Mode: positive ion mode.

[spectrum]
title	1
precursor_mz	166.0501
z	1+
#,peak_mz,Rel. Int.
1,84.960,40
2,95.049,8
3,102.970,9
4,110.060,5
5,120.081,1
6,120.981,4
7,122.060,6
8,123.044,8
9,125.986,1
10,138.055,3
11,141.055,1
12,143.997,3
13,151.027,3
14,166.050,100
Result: Ion formula C8H8NO3+; adduct and structure open. Possibly formed in the source. It comes off at 97 s.

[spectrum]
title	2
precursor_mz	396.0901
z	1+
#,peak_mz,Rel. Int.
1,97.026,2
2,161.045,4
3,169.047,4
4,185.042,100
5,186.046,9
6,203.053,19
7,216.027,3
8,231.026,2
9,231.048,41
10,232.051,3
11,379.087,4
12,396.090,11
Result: [M+Na]+ of C15H19NO10; probably DIMBOA + O-Hex, COc1ccc2c(c1)OC(OC1OC(CO)C(O)C(O)C1O)C(=O)N2O or a near isomer. Confidence 0.86. It comes off at 119 s.
Chance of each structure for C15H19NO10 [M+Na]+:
  DIMBOA + O-Hex, COc1ccc2c(c1)OC(OC1OC(CO)C(O)C(O)C1O)C(=O)N2O (0.86)
  something else (0.14)
Peak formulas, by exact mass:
  185.042 C6H10NaO5+
  203.053 C6H12NaO6+
  231.048 C7H12NaO7+
  396.090 precursor

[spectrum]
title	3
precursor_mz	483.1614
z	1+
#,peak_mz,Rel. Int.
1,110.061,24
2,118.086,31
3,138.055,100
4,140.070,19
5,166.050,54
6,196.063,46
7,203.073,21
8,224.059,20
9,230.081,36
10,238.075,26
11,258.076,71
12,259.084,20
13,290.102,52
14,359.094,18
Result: Tentative composition C21H27N2O11+. Confidence 0.62. It comes off at 104 s.
Peak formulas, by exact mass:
  118.086 C5H12NO2+
  138.055 C7H8NO2+
  140.070 C7H10NO2+
  166.050 C8H8NO3+
  196.063 C12H8N2O+•
  203.073 C15H9N+•
  224.059 C13H8N2O2+•
  230.081 C13H12NO3+
  238.075 C14H10N2O2+•
  258.076 C14H12NO4+
  259.084 C14H13NO4+•
  290.102 C15H16NO5+

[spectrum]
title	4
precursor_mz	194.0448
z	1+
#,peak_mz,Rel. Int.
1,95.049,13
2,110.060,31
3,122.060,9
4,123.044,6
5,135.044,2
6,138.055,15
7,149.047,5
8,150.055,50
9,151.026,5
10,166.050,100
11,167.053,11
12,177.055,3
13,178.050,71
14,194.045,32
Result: Ion formula C9H8NO4+; adduct and structure open. Confidence 1.00. It comes off at 125 s.
Chance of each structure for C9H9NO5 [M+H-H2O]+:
  DIMBOA, COc1ccc2c(c1)OC(O)C(=O)N2O (0.30)
  something else (0.70)
Peak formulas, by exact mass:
  95.049 C6H7O+ (C3HNO3 lost)
  110.060 C6H8NO+ (C3O3 lost)
  122.060 C7H8NO+ (C2O3 lost)
  123.044 C7H7O2+ (C2HNO2 lost)
  138.055 C7H8NO2+ (C2O2 lost)
  150.055 C8H8NO2+ (CO2 lost)
  166.050 C8H8NO3+ (CO lost)
  194.045 precursor

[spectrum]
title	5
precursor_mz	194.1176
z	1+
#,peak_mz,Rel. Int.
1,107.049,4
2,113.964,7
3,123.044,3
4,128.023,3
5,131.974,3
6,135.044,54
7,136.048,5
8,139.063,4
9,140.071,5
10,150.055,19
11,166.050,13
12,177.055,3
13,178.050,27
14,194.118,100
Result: Likely formula C11H15NO2 ([M+H]+, ion C11H16NO2+). Confidence 0.72. It comes off at 99 s.
Peak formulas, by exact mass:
  107.049 C7H7O+ (C4H9NO lost)
  123.044 C7H7O2+ (C4H9N lost)
  135.044 C8H7O2+ (C3H9N lost)
  140.071 C7H10NO2+ (C4H6 lost)
  150.055 C8H8NO2+ (C3H8 lost)
  194.118 precursor

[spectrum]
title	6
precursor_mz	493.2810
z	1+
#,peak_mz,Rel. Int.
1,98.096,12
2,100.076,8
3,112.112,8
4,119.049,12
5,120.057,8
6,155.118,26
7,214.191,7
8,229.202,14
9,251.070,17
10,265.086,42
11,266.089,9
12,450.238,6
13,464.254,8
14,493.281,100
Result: Tentatively O=C1C2c3cc(ccc3OC2c2ccc(O)cc2)C2CC(O)=NCCCN1CCCCNCCCN2 or a related isomer (C28H36N4O4, [M+H]+). Confidence 0.52. It comes off at 126 s.
Chance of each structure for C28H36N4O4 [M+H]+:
  O=C1C2c3cc(ccc3OC2c2ccc(O)cc2)C2CC(O)=NCCCN1CCCCNCCCN2 (0.35)
  O=C1CC2NCCCNCCCCN(CCCN1)C(=O)C=Cc1ccc(O)c(c1)Oc1ccc2cc1 (0.12)
  O=C1CC2NCCCNCCCCN(CCCN1)C(=O)C1c3c(cccc32)OC1c1ccc(O)cc1 (0.11)
  O=C1CC2NCCCCNCCCN(CCCN1)C(=O)C1c3cc2ccc3OC1c1ccc(O)cc1 (0.06)
  something else (0.36)
Peak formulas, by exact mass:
  98.096 C6H12N+
  100.076 C5H10NO+
  112.112 C7H14N+
  119.049 C8H7O+
  120.057 C8H8O+•
  155.118 C8H15N2O+
  214.191 C11H24N3O+
  229.202 C11H25N4O+
  251.070 C16H11O3+
  265.086 C17H13O3+
  450.238 C26H32N3O4+ (C2H5N lost)
  464.254 C27H34N3O4+ (CH3N lost)
  493.281 precursor

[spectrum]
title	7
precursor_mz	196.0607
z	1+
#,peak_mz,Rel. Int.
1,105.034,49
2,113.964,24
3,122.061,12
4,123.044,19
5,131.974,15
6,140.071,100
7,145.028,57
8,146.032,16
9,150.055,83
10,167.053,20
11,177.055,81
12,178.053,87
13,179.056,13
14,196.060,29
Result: Likely formula C9H9NO4 ([M+H]+, ion C9H10NO4+). It comes off at 111 s.

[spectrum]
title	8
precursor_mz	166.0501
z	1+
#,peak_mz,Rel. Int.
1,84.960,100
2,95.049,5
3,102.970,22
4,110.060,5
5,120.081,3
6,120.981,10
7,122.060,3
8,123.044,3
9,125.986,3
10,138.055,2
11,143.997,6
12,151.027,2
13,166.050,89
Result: Probably not a sample metabolite as such: calcium adduct ion, CaC2H12N3O3+. Confidence 0.59. It comes off at 109 s.

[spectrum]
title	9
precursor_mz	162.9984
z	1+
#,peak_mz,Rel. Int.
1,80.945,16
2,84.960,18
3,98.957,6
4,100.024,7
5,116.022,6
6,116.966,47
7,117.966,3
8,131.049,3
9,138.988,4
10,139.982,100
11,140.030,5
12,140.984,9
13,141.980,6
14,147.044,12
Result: Reads as inorganic or metal-containing ion. Confidence 0.80. It comes off at 112 s.

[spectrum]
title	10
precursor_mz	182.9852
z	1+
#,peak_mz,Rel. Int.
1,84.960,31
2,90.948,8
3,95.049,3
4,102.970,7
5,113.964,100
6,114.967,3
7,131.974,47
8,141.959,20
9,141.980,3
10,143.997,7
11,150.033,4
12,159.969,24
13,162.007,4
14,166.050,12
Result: Reads as inorganic or metal-containing ion. Confidence 0.80. It comes off at 97 s.

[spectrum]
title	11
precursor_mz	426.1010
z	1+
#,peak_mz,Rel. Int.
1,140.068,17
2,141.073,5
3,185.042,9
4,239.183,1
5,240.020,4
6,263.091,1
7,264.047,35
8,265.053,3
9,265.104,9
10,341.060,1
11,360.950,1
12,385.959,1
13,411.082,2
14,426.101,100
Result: Likely formula C16H21NO11 ([M+Na]+, ion C16H21NNaO11+). Confidence 0.81. It comes off at 106 s.
Chance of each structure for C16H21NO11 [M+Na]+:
  COc1ccc2c(c1OC)OC(OC1OC(CO)C(O)C(O)C1O)C(=O)N2O (0.13)
  something else (0.87)
Peak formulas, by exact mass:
  140.068 C5H11NNaO2+
  185.042 C6H10NaO5+
  264.047 C10H11NNaO6+
  265.104 C12H18NaO5+
  426.101 precursor

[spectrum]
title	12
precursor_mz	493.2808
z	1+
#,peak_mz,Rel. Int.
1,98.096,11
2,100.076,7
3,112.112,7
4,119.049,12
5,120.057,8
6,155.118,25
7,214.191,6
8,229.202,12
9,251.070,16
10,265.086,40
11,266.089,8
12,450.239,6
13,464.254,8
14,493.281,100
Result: Tentatively O=C1C2c3cc(ccc3OC2c2ccc(O)cc2)C2CC(O)=NCCCN1CCCCNCCCN2 or a related isomer (C28H36N4O4, [M+H]+). Confidence 0.52. It comes off at 131 s.
Chance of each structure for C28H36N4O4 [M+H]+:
  O=C1C2c3cc(ccc3OC2c2ccc(O)cc2)C2CC(O)=NCCCN1CCCCNCCCN2 (0.35)
  O=C1CC2NCCCNCCCCN(CCCN1)C(=O)C=Cc1ccc(O)c(c1)Oc1ccc2cc1 (0.12)
  O=C1CC2NCCCNCCCCN(CCCN1)C(=O)C1c3c(cccc32)OC1c1ccc(O)cc1 (0.11)
  O=C1CC2NCCCCNCCCN(CCCN1)C(=O)C1c3cc2ccc3OC1c1ccc(O)cc1 (0.06)
  something else (0.36)
Peak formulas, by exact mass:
  98.096 C6H12N+
  100.076 C5H10NO+
  112.112 C7H14N+
  119.049 C8H7O+
  120.057 C8H8O+•
  155.118 C8H15N2O+
  214.191 C11H24N3O+
  229.202 C11H25N4O+
  251.070 C16H11O3+
  265.086 C17H13O3+
  450.239 C26H32N3O4+ (C2H5N lost)
  464.254 C27H34N3O4+ (CH3N lost)
  493.281 precursor

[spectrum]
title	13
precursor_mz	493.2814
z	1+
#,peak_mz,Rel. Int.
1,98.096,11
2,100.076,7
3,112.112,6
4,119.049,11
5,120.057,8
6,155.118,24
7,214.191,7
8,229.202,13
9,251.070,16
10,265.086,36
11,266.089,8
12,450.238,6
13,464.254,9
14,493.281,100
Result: Tentatively O=C1C2c3cc(ccc3OC2c2ccc(O)cc2)C2CC(O)=NCCCN1CCCCNCCCN2 or a related isomer (C28H36N4O4, [M+H]+). Class: 2-arylbenzofuran flavonoids. Confidence 0.52. It comes off at 137 s.
Chance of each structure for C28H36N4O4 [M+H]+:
  O=C1C2c3cc(ccc3OC2c2ccc(O)cc2)C2CC(O)=NCCCN1CCCCNCCCN2 (0.35)
  O=C1CC2NCCCNCCCCN(CCCN1)C(=O)C=Cc1ccc(O)c(c1)Oc1ccc2cc1 (0.12)
  O=C1CC2NCCCNCCCCN(CCCN1)C(=O)C1c3c(cccc32)OC1c1ccc(O)cc1 (0.11)
  O=C1CC2NCCCCNCCCN(CCCN1)C(=O)C1c3cc2ccc3OC1c1ccc(O)cc1 (0.06)
  something else (0.36)
Peak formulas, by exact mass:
  98.096 C6H12N+
  100.076 C5H10NO+
  112.112 C7H14N+
  119.049 C8H7O+
  120.057 C8H8O+•
  155.118 C8H15N2O+
  214.191 C11H24N3O+
  229.202 C11H25N4O+
  251.070 C16H11O3+
  265.086 C17H13O3+
  450.238 C26H32N3O4+ (C2H5N lost)
  464.254 C27H34N3O4+ (CH3N lost)
  493.281 precursor

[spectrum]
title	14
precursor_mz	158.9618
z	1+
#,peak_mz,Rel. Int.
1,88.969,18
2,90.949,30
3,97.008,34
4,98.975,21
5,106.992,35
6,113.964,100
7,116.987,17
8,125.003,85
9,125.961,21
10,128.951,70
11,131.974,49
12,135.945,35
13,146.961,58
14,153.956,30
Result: Reads as inorganic or metal-containing ion. Confidence 0.80. It comes off at 113 s.

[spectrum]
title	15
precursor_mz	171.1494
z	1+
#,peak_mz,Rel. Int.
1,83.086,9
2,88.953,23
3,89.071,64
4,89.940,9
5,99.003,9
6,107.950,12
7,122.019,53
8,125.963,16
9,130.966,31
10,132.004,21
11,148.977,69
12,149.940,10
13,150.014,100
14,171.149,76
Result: Tentative composition C9H19N2O+. The call may need more than this one scan. Much of the strong signal is not assigned to this ion. It comes off at 100 s.

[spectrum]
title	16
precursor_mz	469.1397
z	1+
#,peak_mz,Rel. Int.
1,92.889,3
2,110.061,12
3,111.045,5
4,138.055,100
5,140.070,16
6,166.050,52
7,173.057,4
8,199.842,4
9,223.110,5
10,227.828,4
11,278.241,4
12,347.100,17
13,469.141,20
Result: Low-mass fragments fit 111.045 C6H7O2+, 110.061 C6H8NO+. No formula scored well. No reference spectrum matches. It comes off at 98 s.

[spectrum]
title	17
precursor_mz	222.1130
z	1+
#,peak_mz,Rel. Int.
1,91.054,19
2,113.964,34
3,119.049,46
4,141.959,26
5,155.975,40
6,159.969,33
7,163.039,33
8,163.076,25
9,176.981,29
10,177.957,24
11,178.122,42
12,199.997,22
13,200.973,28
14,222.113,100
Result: Tentative composition C12H16NO3+. Much of the strong signal is not assigned to this ion. It comes off at 113 s.

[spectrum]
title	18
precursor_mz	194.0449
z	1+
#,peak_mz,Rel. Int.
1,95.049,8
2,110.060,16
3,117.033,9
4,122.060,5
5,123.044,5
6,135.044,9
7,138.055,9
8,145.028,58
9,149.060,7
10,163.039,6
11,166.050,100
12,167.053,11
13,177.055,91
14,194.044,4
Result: Ion formula C9H8NO4+; adduct and structure open. Possibly formed in the source. It comes off at 113 s.

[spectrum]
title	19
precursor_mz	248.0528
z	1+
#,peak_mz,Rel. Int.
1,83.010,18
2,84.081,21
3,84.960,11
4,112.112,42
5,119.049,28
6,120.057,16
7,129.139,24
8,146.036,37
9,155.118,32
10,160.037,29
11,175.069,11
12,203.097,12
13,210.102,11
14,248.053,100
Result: Tentative composition C10H11NNaO5+. This scan alone may not settle the call. It comes off at 124 s.

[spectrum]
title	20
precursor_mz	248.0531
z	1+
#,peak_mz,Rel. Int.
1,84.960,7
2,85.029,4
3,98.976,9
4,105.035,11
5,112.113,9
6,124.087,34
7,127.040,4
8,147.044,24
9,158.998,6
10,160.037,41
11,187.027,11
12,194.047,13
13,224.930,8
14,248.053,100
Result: Ion formula C10H11NNaO5+; adduct and structure open. Another ion of the same compound would help confirm this. It comes off at 110 s.

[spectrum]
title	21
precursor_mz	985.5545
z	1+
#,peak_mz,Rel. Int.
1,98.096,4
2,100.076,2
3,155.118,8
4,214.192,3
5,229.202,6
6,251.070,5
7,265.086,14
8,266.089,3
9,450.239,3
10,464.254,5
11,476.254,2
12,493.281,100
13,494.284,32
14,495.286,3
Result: Tentative composition C56H73N8O8+. Confidence 0.62. It comes off at 133 s.
Peak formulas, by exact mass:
  98.096 C6H12N+
  155.118 C8H15N2O+
  229.202 C11H25N4O+
  251.070 C16H11O3+

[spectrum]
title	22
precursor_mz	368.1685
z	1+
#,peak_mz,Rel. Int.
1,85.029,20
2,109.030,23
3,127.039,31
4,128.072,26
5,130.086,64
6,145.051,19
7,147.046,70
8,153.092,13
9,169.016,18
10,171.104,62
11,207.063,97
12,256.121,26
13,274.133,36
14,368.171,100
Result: Tentative composition C18H26NO7+. This scan alone may not settle the call. It comes off at 97 s.

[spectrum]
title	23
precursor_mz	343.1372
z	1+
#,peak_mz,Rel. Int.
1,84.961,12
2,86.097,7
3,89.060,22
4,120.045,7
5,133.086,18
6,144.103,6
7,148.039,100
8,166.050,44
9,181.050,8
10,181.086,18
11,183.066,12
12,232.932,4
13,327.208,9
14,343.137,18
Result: Low-mass fragments fit 89.060 C4H9O2+, 86.097 C5H12N+. Commonly read as 89.060 (polyethylene glycol unit), though other structures fit. No formula scored well. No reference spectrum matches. It comes off at 98 s.

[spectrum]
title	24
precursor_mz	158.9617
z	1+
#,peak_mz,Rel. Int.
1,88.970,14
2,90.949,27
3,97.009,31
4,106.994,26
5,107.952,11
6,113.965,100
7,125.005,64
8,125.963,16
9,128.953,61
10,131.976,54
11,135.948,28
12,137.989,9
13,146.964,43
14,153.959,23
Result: Reads as inorganic or metal-containing ion. Confidence 0.80. It comes off at 98 s.

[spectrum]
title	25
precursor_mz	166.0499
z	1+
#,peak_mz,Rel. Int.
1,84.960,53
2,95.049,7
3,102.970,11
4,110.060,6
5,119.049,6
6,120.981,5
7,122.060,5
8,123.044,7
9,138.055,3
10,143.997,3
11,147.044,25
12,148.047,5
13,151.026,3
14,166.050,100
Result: Ion formula C8H8NO3+; adduct and structure open. Possibly formed in the source. It comes off at 115 s.

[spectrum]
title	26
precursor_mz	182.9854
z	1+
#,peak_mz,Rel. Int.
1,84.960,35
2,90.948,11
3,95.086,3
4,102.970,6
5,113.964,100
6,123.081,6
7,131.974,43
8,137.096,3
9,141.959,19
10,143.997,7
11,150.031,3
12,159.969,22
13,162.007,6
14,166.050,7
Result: Reads as inorganic or metal-containing ion. Confidence 0.80. It comes off at 111 s.

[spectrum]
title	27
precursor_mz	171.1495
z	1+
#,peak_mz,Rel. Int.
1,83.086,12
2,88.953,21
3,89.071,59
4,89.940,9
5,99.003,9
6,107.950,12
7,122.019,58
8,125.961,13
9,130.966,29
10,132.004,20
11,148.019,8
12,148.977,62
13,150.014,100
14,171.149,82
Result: Tentative composition C9H19N2O+. The call may need more than this one scan. Much of the strong signal is not assigned to this ion. It comes off at 108 s.

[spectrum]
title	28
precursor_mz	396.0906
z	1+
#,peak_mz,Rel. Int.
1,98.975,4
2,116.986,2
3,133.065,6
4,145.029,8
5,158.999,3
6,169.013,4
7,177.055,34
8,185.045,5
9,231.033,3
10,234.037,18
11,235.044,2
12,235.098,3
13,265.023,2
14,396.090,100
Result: Tentatively DIMBOA + O-Hex, COc1ccc2c(c1)OC(OC1OC(CO)C(O)C(O)C1O)C(=O)N2O or a related isomer (C15H19NO10, [M+Na]+). This scan alone may not settle the call. Confidence 0.63. It comes off at 107 s.
Chance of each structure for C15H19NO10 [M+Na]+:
  DIMBOA + O-Hex, COc1ccc2c(c1)OC(OC1OC(CO)C(O)C(O)C1O)C(=O)N2O (0.63)
  COc1ccc2c(c1)OC(O)C(=O)N2OC1OC(CO)C(O)C(O)C1O (0.03)
  something else (0.34)
Peak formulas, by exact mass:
  133.065 C9H9O+
  145.029 C9H5O2+
  169.013 C7H5O5+
  177.055 C10H9O3+
  185.045 C8H9O5+
  234.037 C9H9NNaO5+
  235.044 C8H11O8+
  235.098 C13H15O4+
  396.090 precursor

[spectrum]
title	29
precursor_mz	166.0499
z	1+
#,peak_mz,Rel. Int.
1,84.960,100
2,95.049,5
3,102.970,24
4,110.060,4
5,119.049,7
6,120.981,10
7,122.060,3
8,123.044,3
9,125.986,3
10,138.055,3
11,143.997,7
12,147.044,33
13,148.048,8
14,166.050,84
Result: Ion formula C8H8NO3+; adduct and structure open. Possibly formed in the source. Much of the strong signal is not assigned to this ion. It comes off at 137 s.

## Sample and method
Organism: Zea mays
MS platform: Q-Exactive
Preparation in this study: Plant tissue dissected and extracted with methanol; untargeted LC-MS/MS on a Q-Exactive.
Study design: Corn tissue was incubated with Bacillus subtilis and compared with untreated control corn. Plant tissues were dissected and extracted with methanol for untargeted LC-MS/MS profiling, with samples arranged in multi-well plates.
Treatment: untreated control
Extract: methanol
Material: corn plant tissue
Project: Corn-Bacillus Interaction V
Tags: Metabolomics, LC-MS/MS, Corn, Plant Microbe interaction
